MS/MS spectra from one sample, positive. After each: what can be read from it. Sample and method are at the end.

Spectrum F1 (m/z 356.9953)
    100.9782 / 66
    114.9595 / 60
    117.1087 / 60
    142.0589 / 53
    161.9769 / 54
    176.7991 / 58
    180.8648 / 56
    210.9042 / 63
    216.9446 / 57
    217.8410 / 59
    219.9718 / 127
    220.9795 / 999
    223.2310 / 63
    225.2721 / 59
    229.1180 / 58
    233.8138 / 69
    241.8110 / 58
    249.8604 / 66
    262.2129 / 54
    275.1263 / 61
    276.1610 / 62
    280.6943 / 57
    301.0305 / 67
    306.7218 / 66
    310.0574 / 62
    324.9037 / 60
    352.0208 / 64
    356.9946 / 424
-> Reads as inorganic or metal-containing ion. (p = 0.65).

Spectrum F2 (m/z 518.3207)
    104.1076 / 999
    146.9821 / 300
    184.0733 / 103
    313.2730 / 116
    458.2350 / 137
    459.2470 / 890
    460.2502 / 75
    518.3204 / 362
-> Likely the lipid LPC 16:0 (C24H50NO7P, [M+Na]+). (p = 0.71).
Assigned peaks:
518.3204 precursor
459.2470 C21H41NaO7P+ loss of C3H9N
313.2730 C19H37O3+
146.9821 C2H5NaO4P+
104.1076 C5H14NO+

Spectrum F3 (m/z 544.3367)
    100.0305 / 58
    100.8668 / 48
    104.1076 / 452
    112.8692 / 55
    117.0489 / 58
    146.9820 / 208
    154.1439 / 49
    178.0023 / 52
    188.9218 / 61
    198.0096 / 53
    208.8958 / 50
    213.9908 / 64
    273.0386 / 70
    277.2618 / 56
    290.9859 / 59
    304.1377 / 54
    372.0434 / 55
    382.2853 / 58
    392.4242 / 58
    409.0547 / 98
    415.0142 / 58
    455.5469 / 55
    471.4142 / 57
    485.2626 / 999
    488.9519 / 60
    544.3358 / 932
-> Likely formula C26H52NO7P ([M+Na]+, ion C26H52NNaO7P+). Class: Glycerophospholipids. (p = 0.92).
Assigned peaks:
544.3358 precursor
485.2626 C23H43NaO7P+ loss of C3H9N
146.9820 C2H5NaO4P+
104.1076 C5H14NO+

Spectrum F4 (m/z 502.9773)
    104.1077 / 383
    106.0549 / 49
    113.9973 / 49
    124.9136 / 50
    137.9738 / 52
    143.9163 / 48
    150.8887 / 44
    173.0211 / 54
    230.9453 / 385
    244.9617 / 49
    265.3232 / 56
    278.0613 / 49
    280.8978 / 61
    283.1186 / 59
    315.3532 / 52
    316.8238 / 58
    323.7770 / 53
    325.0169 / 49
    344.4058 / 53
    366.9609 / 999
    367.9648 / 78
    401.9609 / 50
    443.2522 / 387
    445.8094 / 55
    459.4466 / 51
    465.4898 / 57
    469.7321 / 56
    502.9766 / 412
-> Reads as inorganic or metal-containing ion. (p = 0.80).

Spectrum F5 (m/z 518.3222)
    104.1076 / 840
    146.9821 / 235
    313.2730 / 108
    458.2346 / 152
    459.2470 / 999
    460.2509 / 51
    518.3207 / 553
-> Likely the lipid LPC 16:0 (C24H50NO7P, [M+Na]+). (p = 0.70).
Assigned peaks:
518.3207 precursor
459.2470 C21H41NaO7P+ loss of C3H9N
313.2730 C19H37O3+
146.9821 C2H5NaO4P+
104.1076 C5H14NO+

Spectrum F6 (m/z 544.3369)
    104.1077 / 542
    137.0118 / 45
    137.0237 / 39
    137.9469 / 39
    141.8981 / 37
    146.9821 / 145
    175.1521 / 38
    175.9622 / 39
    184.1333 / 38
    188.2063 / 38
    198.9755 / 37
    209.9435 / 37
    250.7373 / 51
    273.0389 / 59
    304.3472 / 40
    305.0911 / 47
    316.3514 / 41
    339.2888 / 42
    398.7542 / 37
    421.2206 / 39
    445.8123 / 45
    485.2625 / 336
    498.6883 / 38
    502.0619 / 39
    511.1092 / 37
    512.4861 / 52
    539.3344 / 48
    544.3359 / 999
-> Likely the lipid LPC 18:1 (C26H52NO7P, [M+Na]+). (p = 0.74).
Assigned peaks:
544.3359 precursor
485.2625 C23H43NaO7P+ loss of C3H9N
339.2888 C21H39O3+
184.1333 C10H18NO2+
146.9821 C2H5NaO4P+
137.0237 C7H5O3+
104.1077 C5H14NO+

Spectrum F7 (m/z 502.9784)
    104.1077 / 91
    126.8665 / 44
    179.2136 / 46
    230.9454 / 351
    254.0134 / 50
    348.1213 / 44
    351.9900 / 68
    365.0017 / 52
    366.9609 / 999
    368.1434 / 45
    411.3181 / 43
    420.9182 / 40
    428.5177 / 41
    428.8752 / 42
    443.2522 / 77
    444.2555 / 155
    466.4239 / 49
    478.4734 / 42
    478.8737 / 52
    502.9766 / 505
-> Reads as inorganic or metal-containing ion. (p = 0.80).

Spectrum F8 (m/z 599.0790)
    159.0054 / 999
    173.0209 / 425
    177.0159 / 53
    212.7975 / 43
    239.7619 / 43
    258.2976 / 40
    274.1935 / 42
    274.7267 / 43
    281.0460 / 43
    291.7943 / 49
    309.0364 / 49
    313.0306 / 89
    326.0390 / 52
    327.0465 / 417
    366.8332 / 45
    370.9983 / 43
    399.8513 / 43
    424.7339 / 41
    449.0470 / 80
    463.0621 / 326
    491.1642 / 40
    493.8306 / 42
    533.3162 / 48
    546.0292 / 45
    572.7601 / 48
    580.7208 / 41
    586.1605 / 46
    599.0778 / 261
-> Ion formula probably C29H20NaO13+. (p = 0.55).
Assigned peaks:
599.0778 precursor
449.0470 C21H14NaO10+
327.0465 C15H12NaO7+
309.0364 C15H10NaO6+
177.0159 C7H6NaO4+
173.0209 C8H6NaO3+
159.0054 C7H4NaO3+

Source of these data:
Organism: Bathymodiolus puteoserpentis
Preparation in this study: Cryosections of mussel gill tissue, DHB matrix, AP-MALDI imaging in positive mode with MS/MS at different collision energies on a high-resolution Orbitrap instrument.
Method: AP-MALDI imaging, DHB matrix, positive mode
Data set: MetaboLights MTBLS805 - GNPS Spatial metabolomics of in situ, host-microbe interactions (On-tissue MALDI imaging MS/MS assay)
